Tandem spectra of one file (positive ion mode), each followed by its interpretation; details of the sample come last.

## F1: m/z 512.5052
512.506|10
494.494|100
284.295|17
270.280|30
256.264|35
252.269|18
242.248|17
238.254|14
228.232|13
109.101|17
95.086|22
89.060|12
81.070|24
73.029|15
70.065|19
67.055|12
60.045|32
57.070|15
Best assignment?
Likely the lipid Cer 32:0;O2 (C32H65NO3, [M+H]+). Estimated probability 0.86. RT 437 s.
Peak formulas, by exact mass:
512.506 C32H66NO3+ (precursor)
494.494 C32H64NO2+ (H2O lost)
284.295 C18H38NO+
270.280 C17H36NO+
256.264 C16H34NO+
252.269 C17H34N+
242.248 C15H32NO+
238.254 C16H32N+
228.232 C14H30NO+
109.101 C8H13+
95.086 C7H11+
81.070 C6H9+
73.029 C3H5O2+
70.065 C4H8N+
67.055 C5H7+
60.045 C2H6NO+
57.070 C4H9+

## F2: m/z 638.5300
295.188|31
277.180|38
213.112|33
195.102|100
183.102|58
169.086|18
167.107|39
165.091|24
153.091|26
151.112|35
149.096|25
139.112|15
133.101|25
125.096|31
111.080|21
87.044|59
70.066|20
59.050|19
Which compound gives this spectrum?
By mass alone: 151.112 C10H15O+, 87.044 C4H7O2+, 70.066 C4H8N+, 59.050 C3H7O+. Formula: undetermined. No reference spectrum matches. RT 438 s.

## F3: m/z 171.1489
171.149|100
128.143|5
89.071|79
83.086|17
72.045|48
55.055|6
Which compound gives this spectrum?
Likely formula C9H18N2O ([M+H]+, ion C9H19N2O+). Estimated probability 0.90. RT 439 s.
Ranked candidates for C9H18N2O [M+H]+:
3-Cyclohexyl-1,1-dimethylurea, CN(C)C(=O)NC1CCCCC1: 28%
none of these: 72%
Peak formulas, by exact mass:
171.149 C9H19N2O+ (precursor)
128.143 C8H18N+ (HNCO lost)
89.071 C3H9N2O+ (C6H10 lost)
83.086 C6H11+ (C3H8N2O lost)
72.045 C3H6NO+ (C6H13N lost)
55.055 C4H7+ (C5H12N2O lost)

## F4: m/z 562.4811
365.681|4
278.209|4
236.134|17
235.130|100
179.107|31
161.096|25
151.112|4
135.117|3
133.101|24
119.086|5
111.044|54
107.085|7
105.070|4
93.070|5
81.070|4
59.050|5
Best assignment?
A weak lead: Cer 33:1;O3, C33H65NO4, [M+Na]+. A better scan would help confirm this. Estimated probability 0.62. RT 440 s.
Peak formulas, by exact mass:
235.130 C12H20NaO3+
179.107 C11H15O2+
161.096 C11H13O+
119.086 C9H11+
111.044 C6H7O2+
107.085 C8H11+
105.070 C8H9+
93.070 C7H9+
59.050 C3H7O+

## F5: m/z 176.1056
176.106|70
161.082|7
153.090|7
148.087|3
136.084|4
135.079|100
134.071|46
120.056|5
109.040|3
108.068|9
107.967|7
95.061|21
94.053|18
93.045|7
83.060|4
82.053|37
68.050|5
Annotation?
By mass alone: 134.071 C7H8N3+. Formula: undetermined. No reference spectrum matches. RT 440 s.

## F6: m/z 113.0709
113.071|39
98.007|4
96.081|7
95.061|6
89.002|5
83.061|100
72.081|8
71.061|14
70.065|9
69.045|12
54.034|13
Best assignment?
Likely formula C5H8N2O ([M+H]+, ion C5H9N2O+). Estimated probability 0.76. RT 440 s.
Peak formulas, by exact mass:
113.071 C5H9N2O+ (precursor)
95.061 C5H7N2+ (H2O lost)
83.061 C4H7N2+ (CH2O lost)
71.061 C3H7N2+ (C2H2O lost)
70.065 C4H8N+ (HNCO lost)
69.045 C3H5N2+ (C2H4O lost)
54.034 C3H4N+ (C2H5NO lost)

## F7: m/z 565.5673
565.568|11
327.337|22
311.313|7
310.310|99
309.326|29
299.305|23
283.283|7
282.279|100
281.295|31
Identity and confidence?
[M+H]+ of C36H72N2O2; probably N-[2-(hexadecanoylamino)ethyl]octadecanamide, CCCCCCCCCCCCCCCCCC(=O)NCCNC(=O)CCCCCCCCCCCCCCC or a near isomer. Class: Fatty Acyls. Estimated probability 0.73. RT 444 s.
Ranked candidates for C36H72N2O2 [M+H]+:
N-[2-(hexadecanoylamino)ethyl]octadecanamide, CCCCCCCCCCCCCCCCCC(=O)NCCNC(=O)CCCCCCCCCCCCCCC: 73%
none of these: 27%
Peak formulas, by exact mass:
565.568 C36H73N2O2+ (precursor)
327.337 C20H43N2O+
310.310 C20H40NO+
309.326 C20H41N2+
299.305 C18H39N2O+
282.279 C18H36NO+
281.295 C18H37N2+

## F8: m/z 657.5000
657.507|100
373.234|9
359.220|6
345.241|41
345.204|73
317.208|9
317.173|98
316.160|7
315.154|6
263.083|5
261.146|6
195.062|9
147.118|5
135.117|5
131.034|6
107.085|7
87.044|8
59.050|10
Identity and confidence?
By mass alone: 107.085 C8H11+, 87.044 C4H7O2+, 59.050 C3H7O+. Formula: undetermined. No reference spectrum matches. RT 444 s.

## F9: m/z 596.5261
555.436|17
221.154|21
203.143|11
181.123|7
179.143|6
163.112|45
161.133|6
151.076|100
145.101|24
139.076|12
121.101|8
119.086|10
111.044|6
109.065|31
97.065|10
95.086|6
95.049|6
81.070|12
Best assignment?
Best ion formula, uncertain: C36H70NO5+. A better scan would help confirm this. Estimated probability 0.81. RT 445 s.
Peak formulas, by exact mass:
221.154 C14H21O2+
203.143 C14H19O+
181.123 C11H17O2+
179.143 C12H19O+
163.112 C11H15O+
161.133 C12H17+
151.076 C9H11O2+
145.101 C11H13+
139.076 C8H11O2+
119.086 C9H11+
111.044 C6H7O2+
109.065 C7H9O+
97.065 C6H9O+
95.086 C7H11+
95.049 C6H7O+
81.070 C6H9+

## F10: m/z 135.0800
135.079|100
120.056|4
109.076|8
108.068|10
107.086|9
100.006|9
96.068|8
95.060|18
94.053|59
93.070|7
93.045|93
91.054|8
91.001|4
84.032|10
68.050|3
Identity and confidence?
Best ion formula, uncertain: C9H11O+. Possibly formed in the source. RT 445 s.

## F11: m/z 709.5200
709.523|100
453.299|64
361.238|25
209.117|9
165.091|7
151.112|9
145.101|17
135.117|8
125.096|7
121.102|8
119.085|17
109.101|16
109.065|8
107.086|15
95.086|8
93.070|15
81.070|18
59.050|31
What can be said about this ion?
By mass alone: 151.112 C10H15O+, 145.101 C11H13+, 119.085 C9H11+, 109.101 C8H13+, 109.065 C7H9O+, 107.086 C8H11+, 95.086 C7H11+, 93.070 C7H9+, 81.070 C6H9+, 59.050 C3H7O+. Tentative formulas, best first: C48H69O4+ (100% of fragment height). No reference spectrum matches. RT 445 s.

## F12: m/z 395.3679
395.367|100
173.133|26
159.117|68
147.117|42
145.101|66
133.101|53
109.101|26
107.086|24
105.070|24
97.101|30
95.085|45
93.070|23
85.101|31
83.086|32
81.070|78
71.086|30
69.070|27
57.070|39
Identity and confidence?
Likely formula C29H50O2 ([M+H-2H2O]+, ion C29H47+). Class: Steroids and steroid derivatives. Estimated probability 0.86. RT 446 s.
Peak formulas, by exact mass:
395.367 C29H47+ (precursor)
173.133 C13H17+
159.117 C12H15+
145.101 C11H13+
109.101 C8H13+
107.086 C8H11+
105.070 C8H9+
97.101 C7H13+
95.085 C7H11+
93.070 C7H9+
85.101 C6H13+
83.086 C6H11+
81.070 C6H9+
71.086 C5H11+
69.070 C5H9+
57.070 C4H9+

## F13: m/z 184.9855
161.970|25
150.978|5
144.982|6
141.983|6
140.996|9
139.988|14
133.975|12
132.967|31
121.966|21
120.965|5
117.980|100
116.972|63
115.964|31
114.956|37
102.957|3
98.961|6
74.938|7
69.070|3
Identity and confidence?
Reads as inorganic or metal-containing ion. Estimated probability 0.80. RT 447 s.

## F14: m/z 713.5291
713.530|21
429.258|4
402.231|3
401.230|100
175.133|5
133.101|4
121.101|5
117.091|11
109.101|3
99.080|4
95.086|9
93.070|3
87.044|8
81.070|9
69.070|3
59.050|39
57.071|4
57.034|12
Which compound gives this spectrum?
By mass alone: 117.091 C6H13O2+, 95.086 C7H11+, 87.044 C4H7O2+, 81.070 C6H9+, 59.050 C3H7O+, 57.034 C3H5O+. Tentative formulas, best first: C39H73N2O9+ (91% of fragment height). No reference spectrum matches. RT 448 s.

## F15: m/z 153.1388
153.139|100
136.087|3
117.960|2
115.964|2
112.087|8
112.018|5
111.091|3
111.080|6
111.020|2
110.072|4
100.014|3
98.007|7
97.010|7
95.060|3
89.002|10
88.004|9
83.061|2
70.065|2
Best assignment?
Composition C9H17N2+; not identified further. A better scan would help confirm this. RT 448 s.

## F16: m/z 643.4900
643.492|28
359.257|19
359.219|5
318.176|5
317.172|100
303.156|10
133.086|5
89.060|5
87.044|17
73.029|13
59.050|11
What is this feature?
By mass alone: 89.060 C4H9O2+, 87.044 C4H7O2+, 73.029 C3H5O2+, 59.050 C3H7O+. Tentative formulas, best first: C38H68NaO6+ (96% of fragment height). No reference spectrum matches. RT 448 s.

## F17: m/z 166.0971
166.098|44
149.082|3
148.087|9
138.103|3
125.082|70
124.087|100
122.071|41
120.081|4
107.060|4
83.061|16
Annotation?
Likely formula C8H11N3O ([M+H]+, ion C8H12N3O+). Estimated probability 0.88. RT 449 s.
Ranked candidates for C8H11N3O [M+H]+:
N-[(2-methylpyrimidin-4-yl)methyl]acetamide, CC(=O)NCc1ccnc(C)n1: 5%
CC(=O)Cc1cnc(C)nc1N (in silico): 5%
Cc1ncc(CCC=O)c(N)n1 (in silico): 3%
none of these: 87%
Peak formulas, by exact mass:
166.098 C8H12N3O+ (precursor)
148.087 C8H10N3+ (H2O lost)
124.087 C6H10N3+ (C2H2O lost)
122.071 C6H8N3+ (C2H4O lost)
107.060 C6H7N2+ (C2H5NO lost)
83.061 C4H7N2+ (C4H5NO lost)

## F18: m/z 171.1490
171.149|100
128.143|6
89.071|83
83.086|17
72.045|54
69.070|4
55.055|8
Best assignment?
Likely formula C9H18N2O ([M+H]+, ion C9H19N2O+). Estimated probability 0.89. RT 450 s.
Ranked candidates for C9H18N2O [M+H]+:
3-Cyclohexyl-1,1-dimethylurea, CN(C)C(=O)NC1CCCCC1: 28%
none of these: 72%
Peak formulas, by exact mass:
171.149 C9H19N2O+ (precursor)
128.143 C8H18N+ (HNCO lost)
89.071 C3H9N2O+ (C6H10 lost)
83.086 C6H11+ (C3H8N2O lost)
72.045 C3H6NO+ (C6H13N lost)
69.070 C5H9+ (C4H10N2O lost)
55.055 C4H7+ (C5H12N2O lost)

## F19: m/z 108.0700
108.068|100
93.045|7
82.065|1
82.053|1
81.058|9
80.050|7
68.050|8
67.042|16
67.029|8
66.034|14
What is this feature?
By mass alone: 93.045 C5H5N2+, 80.050 C5H6N+, 68.050 C4H6N+, 67.029 C3H3N2+, 66.034 C4H4N+. Formula: undetermined. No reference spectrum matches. RT 454 s.

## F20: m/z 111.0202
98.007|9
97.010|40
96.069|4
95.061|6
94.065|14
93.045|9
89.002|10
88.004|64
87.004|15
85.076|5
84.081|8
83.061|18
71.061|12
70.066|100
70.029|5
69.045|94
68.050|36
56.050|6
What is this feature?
Formula: undetermined. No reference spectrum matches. RT 455 s.

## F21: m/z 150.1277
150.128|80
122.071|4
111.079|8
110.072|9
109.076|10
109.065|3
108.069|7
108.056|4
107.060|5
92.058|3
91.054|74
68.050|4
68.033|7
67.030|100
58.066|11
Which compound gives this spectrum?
Composition C10H16N+; not identified further. RT 457 s.

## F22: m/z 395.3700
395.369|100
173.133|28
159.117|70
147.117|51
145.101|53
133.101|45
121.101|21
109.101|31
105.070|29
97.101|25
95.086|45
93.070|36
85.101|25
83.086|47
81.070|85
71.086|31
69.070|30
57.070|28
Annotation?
Likely formula C29H50O2 ([M+H-2H2O]+, ion C29H47+). Class: Steroids and steroid derivatives. Estimated probability 0.85. RT 457 s.
Peak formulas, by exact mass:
395.369 C29H47+ (precursor)
173.133 C13H17+
159.117 C12H15+
145.101 C11H13+
109.101 C8H13+
105.070 C8H9+
97.101 C7H13+
95.086 C7H11+
93.070 C7H9+
85.101 C6H13+
83.086 C6H11+
81.070 C6H9+
71.086 C5H11+
69.070 C5H9+
57.070 C4H9+

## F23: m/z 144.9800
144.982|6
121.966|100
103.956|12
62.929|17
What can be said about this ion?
Reads as inorganic or metal-containing ion. A better scan would help confirm this. Estimated probability 0.75. RT 458 s.

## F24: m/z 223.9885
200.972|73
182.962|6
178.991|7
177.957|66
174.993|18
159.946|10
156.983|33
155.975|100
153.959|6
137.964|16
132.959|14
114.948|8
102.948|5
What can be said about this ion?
Reads as inorganic or metal-containing ion. Estimated probability 0.80. RT 460 s.

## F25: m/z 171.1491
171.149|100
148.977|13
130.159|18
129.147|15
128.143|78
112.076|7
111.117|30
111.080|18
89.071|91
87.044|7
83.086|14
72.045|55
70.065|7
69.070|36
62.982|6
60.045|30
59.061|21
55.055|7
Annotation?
Likely formula C9H18N2O ([M+H]+, ion C9H19N2O+). Estimated probability 0.88. RT 461 s.
Peak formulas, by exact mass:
171.149 C9H19N2O+ (precursor)
128.143 C8H18N+ (HNCO lost)
112.076 C6H10NO+ (C3H9N lost)
111.117 C8H15+ (CH4N2O lost)
111.080 C7H11O+ (C2H8N2 lost)
89.071 C3H9N2O+ (C6H10 lost)
83.086 C6H11+ (C3H8N2O lost)
72.045 C3H6NO+ (C6H13N lost)
70.065 C4H8N+ (C5H11NO lost)
69.070 C5H9+ (C4H10N2O lost)
60.045 C2H6NO+ (C7H13N lost)
59.061 C2H7N2+ (C7H12O lost)
55.055 C4H7+ (C5H12N2O lost)

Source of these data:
Source: Homo sapiens
Acquired on: Q Exactive
Clinical group: healthy
Extract: ethanol-water (9:1)
Material: feces
Method: C18 positive ESI, Q Exactive
Dataset: Amerindians UrbanizationGradient
Keywords: feces, urine, skin, urban
MassIVE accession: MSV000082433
